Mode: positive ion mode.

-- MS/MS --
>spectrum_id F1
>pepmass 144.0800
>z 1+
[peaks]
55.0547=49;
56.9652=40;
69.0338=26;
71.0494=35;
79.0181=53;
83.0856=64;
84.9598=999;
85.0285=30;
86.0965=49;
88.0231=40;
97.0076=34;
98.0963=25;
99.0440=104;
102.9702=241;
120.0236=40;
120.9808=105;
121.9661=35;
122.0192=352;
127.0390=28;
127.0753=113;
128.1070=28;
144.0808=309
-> Ion formula probably C10H10N+. Much of the strong signal is not assigned to this ion. It comes off at 93 s.

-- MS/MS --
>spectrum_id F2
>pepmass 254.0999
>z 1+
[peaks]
69.0705=28;
70.0656=83 = C4H8N+;
72.0811=150 = C4H10N+;
73.0289=34;
84.0808=158 = C5H10N+;
86.0969=125 = C5H12N+;
87.0441=999 = C4H7O2+;
89.0600=39;
103.0394=40 = C4H7O3+;
110.0717=26;
120.0812=116 = C8H10N+;
131.0708=135 = C6H11O3+;
136.0765=32;
151.0976=36;
152.0330=31;
170.0431=81 = C5H9NNaO4+;
175.0963=27;
190.1230=30;
213.9237=33;
219.1229=47;
236.1285=81;
254.0990=697 = precursor
-> Likely formula C10H17NO5 ([M+Na]+, ion C10H17NNaO5+). Likely class: Carboxylic acids and derivatives. Confidence 0.86. It comes off at 96 s.

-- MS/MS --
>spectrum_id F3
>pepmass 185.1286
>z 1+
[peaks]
55.0547=125 = C4H7+;
60.0448=23;
83.0856=289 = C6H11+;
84.9598=124;
102.9704=21;
117.9797=36;
124.0757=22;
126.0551=35;
126.0913=999 = C7H12NO+;
127.0948=36;
138.0913=25;
166.0863=50;
168.1019=62 = C9H14NO2+;
185.1284=260 = precursor
-> Likely formula C9H16N2O2 ([M+H]+, ion C9H17N2O2+). Confidence 0.76. It comes off at 87 s.

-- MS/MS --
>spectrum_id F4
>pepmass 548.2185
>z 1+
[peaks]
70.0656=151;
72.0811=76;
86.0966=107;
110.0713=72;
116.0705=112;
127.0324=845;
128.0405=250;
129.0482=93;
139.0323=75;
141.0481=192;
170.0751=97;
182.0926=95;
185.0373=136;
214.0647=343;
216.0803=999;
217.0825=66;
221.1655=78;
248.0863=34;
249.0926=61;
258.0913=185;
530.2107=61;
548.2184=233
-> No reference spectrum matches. Formula: undetermined. By mass alone: 116.0705 C5H10NO2+, 86.0966 C5H12N+, 72.0811 C4H10N+, 70.0656 C4H8N+. It comes off at 90 s.

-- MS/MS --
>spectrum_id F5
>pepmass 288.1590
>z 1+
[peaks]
70.0654=59 = C4H8N+;
72.0811=213 = C4H10N+;
75.0555=30;
84.0809=58 = C5H10N+;
86.0965=290 = C5H12N+;
107.0491=976 = C7H7O+;
108.0524=28;
116.0707=91 = C5H10NO2+;
117.0741=25;
122.0964=260 = C8H12N+;
129.1022=622;
132.1019=114 = C6H14NO2+;
140.0705=110 = C7H10NO2+;
143.1180=225;
144.1214=21;
157.0972=117;
164.1072=24;
171.1129=51;
180.1018=29;
182.1176=999 = C10H16NO2+;
183.1212=59;
288.1588=128 = precursor
-> Likely formula C17H21NO3 ([M+H]+, ion C17H22NO3+). Confidence 0.82. It comes off at 94 s.

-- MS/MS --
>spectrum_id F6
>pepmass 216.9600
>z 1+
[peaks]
70.0653=35;
72.0810=126;
84.0809=354;
86.0965=65;
94.0527=44;
128.0404=20;
129.1021=18;
141.0481=68;
144.0812=46;
145.9598=16;
151.0406=17;
157.0761=40;
160.0757=25;
170.9553=57 = C5H4BrN2+;
172.9709=158 = C5H6BrN2+;
181.0686=23;
185.0377=35;
189.1022=16;
198.9501=587 = C6H4BrN2O+;
199.0867=84;
199.9536=16;
216.9609=999 = precursor
-> Likely formula C6H5BrN2O2 ([M+H]+, ion C6H6BrN2O2+). Confidence 0.82. It comes off at 92 s.

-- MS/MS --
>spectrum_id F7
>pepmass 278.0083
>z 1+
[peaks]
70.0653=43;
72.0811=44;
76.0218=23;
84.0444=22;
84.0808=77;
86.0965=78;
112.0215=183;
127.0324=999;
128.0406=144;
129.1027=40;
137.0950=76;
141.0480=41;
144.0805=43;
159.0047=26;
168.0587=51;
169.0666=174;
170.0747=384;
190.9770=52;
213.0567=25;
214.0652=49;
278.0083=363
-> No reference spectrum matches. Formula: undetermined. It comes off at 90 s.

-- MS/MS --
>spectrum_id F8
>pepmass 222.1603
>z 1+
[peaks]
55.0547=12 = C4H7+;
70.0654=12;
72.0810=13 = C4H10N+;
73.0287=62;
83.0856=24 = C6H11+;
84.0808=11;
86.0965=96 = C5H12N+;
89.0597=34;
91.0542=22 = C7H7+;
95.0604=47 = C5H7N2+;
97.0760=309 = C5H9N2+;
120.0808=12;
126.0915=30 = C7H12NO+;
133.0859=13;
135.0914=19 = C8H11N2+;
148.1119=9;
149.1074=106 = C9H13N2+;
176.0707=11;
177.1387=53 = C11H17N2+;
204.1380=63;
205.1328=45 = C12H17N2O+;
222.1604=999 = precursor
-> Likely formula C12H19N3O ([M+H]+, ion C12H20N3O+). Confidence 0.82. It comes off at 95 s.

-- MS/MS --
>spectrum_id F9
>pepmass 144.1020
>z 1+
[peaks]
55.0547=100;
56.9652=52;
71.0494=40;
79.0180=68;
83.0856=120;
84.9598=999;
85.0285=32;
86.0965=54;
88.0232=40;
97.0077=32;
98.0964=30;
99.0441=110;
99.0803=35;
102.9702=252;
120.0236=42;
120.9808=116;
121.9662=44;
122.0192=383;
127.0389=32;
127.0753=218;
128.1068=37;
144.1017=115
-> Ion formula probably C7H14NO2+. Much of the strong signal is not assigned to this ion. It comes off at 94 s.

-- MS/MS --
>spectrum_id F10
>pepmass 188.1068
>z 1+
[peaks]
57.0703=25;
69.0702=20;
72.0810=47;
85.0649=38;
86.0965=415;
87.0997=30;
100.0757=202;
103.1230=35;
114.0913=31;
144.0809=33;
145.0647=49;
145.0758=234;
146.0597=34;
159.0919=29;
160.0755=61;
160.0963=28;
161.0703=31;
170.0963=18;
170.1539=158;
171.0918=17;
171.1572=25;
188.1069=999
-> Ion formula probably C12H14NO+. This spectrum alone may not be enough to confirm it. It comes off at 89 s.

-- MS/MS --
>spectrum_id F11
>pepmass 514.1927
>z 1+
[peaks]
70.0654=971 = C4H8N+;
72.0811=99 = C4H10N+;
86.0965=37;
110.0712=80 = C5H8N3+;
115.0866=90 = C5H11N2O+;
116.0706=568 = C5H10NO2+;
122.0601=228 = C7H8NO+;
127.0329=36;
129.1020=34;
136.0759=32;
164.0819=45 = C8H10N3O+;
190.0610=124 = C9H8N3O2+;
192.0766=951 = C9H10N3O2+;
193.0815=32;
220.0714=35;
244.1077=576 = C13H14N3O2+;
262.1179=174 = C13H16N3O3+;
290.1136=183 = C14H16N3O4+;
305.1233=110;
307.1394=999;
308.1406=36;
514.1937=711 = precursor
-> Ion formula probably C24H28N5O8+. Confidence 0.76. It comes off at 88 s.

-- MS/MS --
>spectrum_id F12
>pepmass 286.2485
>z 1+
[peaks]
70.0654=194 = C4H8N+;
72.0811=46 = C4H10N+;
75.0556=47 = C2H7N2O+;
84.0810=51 = C5H10N+;
86.0965=222 = C5H12N+;
114.0913=63 = C6H12NO+;
116.0706=999 = C5H10NO2+;
117.0743=36;
128.1070=964 = C7H14NO+;
129.1106=21;
142.1227=111 = C8H16NO+;
143.1180=345 = C7H15N2O+;
144.1212=22;
155.1181=72 = C8H15N2O+;
157.0611=25;
159.1494=83 = C8H19N2O+;
171.1129=51 = C8H15N2O2+;
286.2484=411 = precursor
-> Likely formula C15H31N3O2 ([M+H]+, ion C15H32N3O2+). A better scan would help confirm this. Confidence 0.80. It comes off at 87 s.
Ranked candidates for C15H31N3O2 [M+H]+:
  CCCC(=O)NCCCCNCCCNC(=O)CCC (in silico): 0.08
  CC(C)C(=O)NCCCCNCCCNC(=O)C(C)C (in silico): 0.05
  something else: 0.87

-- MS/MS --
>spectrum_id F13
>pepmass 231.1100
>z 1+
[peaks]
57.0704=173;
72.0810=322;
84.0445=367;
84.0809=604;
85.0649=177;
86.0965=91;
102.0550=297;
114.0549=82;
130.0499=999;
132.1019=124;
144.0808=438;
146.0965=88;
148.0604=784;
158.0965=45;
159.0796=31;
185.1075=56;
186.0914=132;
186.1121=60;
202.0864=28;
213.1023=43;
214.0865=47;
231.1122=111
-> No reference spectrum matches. Formula: undetermined. By mass alone: 146.0965 C10H12N+, 130.0499 C5H8NO3+, 114.0549 C5H8NO2+, 102.0550 C4H8NO2+, 86.0965 C5H12N+, 84.0809 C5H10N+, 84.0445 C4H6NO+, 72.0810 C4H10N+, 57.0704 C4H9+. It comes off at 94 s.

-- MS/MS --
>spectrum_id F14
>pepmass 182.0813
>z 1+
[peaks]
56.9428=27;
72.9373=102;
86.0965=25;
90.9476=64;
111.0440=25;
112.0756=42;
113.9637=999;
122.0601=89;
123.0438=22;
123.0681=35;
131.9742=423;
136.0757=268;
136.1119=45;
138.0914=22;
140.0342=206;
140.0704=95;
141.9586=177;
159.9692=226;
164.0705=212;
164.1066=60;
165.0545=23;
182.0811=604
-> Ion formula probably C9H12NO3+. Much of the strong signal is not assigned to this ion. It comes off at 97 s.

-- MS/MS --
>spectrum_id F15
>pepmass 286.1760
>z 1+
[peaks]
70.0654=214 = C4H8N+;
72.0811=59 = C4H10N+;
84.0809=60 = C5H10N+;
86.0965=307 = C5H12N+;
94.0652=22;
111.0552=36;
114.0914=123 = C6H12NO+;
116.0706=999 = C5H10NO2+;
128.1069=73 = C7H14NO+;
129.1019=45 = C6H13N2O+;
130.0654=43 = C9H8N+;
140.0706=185 = C7H10NO2+;
142.1226=123 = C8H16NO+;
143.1179=355 = C7H15N2O+;
144.0806=25;
155.1182=22;
157.0609=162 = C6H9N2O3+;
159.0918=28;
171.1130=53 = C8H15N2O2+
-> [M+H]+ of C13H23N3O4; a weak lead is Ala-Val-Pro, CC(N)C(=O)NC(C(=O)N1CCCC1C(=O)O)C(C)C or something close to it. Likely class: Carboxylic acids and derivatives. Confidence 0.52. It comes off at 95 s.
Ranked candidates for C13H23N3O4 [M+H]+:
  Ala-Val-Pro, CC(N)C(=O)NC(C(=O)N1CCCC1C(=O)O)C(C)C: 0.48
  Val-Ala-Pro, CC(NC(=O)C(N)C(C)C)C(=O)N1CCCC1C(=O)O: 0.04
  CC(C)CC(N)C(=O)NCC(=O)N1CCCC1C(=O)O: 0.04
  something else: 0.44

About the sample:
Source given for the study: environmental samples
Mass spectrometer: Q Exactive
Preparation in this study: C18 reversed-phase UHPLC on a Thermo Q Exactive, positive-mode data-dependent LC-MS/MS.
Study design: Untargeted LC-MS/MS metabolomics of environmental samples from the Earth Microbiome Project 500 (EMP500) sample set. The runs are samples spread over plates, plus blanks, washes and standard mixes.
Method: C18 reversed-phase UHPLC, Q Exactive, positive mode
Dataset: EMP 500 Metabolomics
Tags: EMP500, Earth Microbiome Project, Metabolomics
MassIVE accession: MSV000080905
